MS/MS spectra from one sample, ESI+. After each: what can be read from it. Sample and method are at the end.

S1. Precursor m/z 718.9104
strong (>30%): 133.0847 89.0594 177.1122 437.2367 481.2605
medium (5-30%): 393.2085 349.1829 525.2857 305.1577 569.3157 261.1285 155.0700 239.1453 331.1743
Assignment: Low-mass fragments fit 155.0700 C8H11O3+, 89.0594 C4H9O2+. Possible markers: 89.0594 (polyethylene glycol unit). RT = 4.5 min

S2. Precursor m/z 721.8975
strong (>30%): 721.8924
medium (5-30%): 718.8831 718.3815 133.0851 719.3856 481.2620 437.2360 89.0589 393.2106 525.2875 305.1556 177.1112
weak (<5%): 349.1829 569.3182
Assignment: Low-mass fragments fit 89.0589 C4H9O2+. Possible markers: 89.0589 (polyethylene glycol unit). RT = 4.5 min

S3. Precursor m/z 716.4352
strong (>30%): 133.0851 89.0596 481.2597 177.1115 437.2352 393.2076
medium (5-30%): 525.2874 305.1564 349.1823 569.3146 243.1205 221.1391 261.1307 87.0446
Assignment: Candidate ion formulas, none certain: C38H63NNaO10+ (score 0.10, explains 100%). Low-mass fragments fit 89.0596 C4H9O2+, 87.0446 C4H7O2+. Possible markers: 89.0596 (polyethylene glycol unit). RT = 4.5 min

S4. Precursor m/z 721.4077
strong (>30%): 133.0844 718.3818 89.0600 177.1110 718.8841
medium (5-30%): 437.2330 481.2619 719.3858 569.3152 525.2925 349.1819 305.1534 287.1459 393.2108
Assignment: Low-mass fragments fit 89.0600 C4H9O2+. Possible markers: 89.0600 (polyethylene glycol unit). RT = 4.5 min

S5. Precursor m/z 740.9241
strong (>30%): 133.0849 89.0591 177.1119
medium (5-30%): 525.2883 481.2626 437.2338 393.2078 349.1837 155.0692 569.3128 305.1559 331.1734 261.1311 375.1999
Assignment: Low-mass fragments fit 89.0591 C4H9O2+. Possible markers: 89.0591 (polyethylene glycol unit). RT = 4.5 min

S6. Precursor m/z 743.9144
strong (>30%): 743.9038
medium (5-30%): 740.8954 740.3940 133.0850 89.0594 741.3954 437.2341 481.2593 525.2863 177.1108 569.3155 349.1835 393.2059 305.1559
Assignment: Low-mass fragments fit 89.0594 C4H9O2+. Possible markers: 89.0594 (polyethylene glycol unit). RT = 4.5 min

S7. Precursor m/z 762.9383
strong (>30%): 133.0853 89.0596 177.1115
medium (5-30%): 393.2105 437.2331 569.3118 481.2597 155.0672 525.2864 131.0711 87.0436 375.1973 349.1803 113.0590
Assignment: Low-mass fragments fit 89.0596 C4H9O2+, 87.0436 C4H7O2+. Possible markers: 89.0596 (polyethylene glycol unit). RT = 4.6 min

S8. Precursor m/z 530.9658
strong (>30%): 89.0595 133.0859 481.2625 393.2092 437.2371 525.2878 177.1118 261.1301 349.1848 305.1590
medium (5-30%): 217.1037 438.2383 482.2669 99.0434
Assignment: Low-mass fragments fit 133.0859 C6H13O3+, 89.0595 C4H9O2+. Possible markers: 133.0859 (polyethylene glycol unit), 89.0595 (polyethylene glycol unit). RT = 4.6 min

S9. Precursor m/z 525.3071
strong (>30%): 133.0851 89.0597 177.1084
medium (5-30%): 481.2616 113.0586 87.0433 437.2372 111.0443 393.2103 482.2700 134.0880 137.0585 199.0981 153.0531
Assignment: Best ion formula, uncertain: C29H41N4O5+. This scan alone may not settle the call. Estimated probability 0.80. RT = 4.6 min.
Fragment ions: m/z 393.2103 C19H29N4O5+ | m/z 153.0531 C8H9O3+ | m/z 137.0585 C8H9O2+ | m/z 113.0586 C6H9O2+ | m/z 111.0443 C6H7O2+ | m/z 87.0433 C4H7O2+

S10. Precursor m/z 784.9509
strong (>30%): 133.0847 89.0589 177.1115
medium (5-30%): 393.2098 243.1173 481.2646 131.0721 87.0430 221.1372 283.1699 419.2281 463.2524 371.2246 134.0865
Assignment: Low-mass fragments fit 89.0589 C4H9O2+, 87.0430 C4H7O2+. Possible markers: 89.0589 (polyethylene glycol unit). RT = 4.6 min

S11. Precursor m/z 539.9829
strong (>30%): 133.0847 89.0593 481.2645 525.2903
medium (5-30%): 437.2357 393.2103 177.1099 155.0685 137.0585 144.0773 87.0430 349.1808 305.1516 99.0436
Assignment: Low-mass fragments fit 89.0593 C4H9O2+, 87.0430 C4H7O2+. Possible markers: 89.0593 (polyethylene glycol unit). RT = 4.6 min

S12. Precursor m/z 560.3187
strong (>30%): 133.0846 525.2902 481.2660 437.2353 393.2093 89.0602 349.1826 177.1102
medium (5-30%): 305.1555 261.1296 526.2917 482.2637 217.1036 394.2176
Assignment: Low-mass fragments fit 89.0602 C4H9O2+. Possible markers: 89.0602 (polyethylene glycol unit). RT = 4.6 min

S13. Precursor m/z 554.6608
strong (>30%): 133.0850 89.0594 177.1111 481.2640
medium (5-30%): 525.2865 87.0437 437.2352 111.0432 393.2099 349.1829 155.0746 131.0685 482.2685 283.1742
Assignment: Low-mass fragments fit 89.0594 C4H9O2+, 87.0437 C4H7O2+. Possible markers: 89.0594 (polyethylene glycol unit). RT = 4.6 min

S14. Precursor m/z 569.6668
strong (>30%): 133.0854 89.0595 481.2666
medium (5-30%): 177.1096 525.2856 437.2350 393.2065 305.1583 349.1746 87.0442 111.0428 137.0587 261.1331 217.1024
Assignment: Low-mass fragments fit 89.0595 C4H9O2+, 87.0442 C4H7O2+. Possible markers: 89.0595 (polyethylene glycol unit). RT = 4.7 min

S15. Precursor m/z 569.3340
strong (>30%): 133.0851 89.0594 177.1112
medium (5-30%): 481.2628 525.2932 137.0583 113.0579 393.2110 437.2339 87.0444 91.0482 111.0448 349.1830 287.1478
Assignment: Low-mass fragments fit 89.0594 C4H9O2+, 87.0444 C4H7O2+. Possible markers: 89.0594 (polyethylene glycol unit). RT = 4.7 min

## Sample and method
Source given for the study: food metagenome
MS platform: maXis
Material: Pork_bacon_NS_as_to_fresh_smoked_or_cured_cooked
Method: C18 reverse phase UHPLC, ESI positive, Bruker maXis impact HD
Setting: solid material, frozen
Extract: ethanol-water (19:1)
Title: GFOP - Food - Beverage - Data set 1
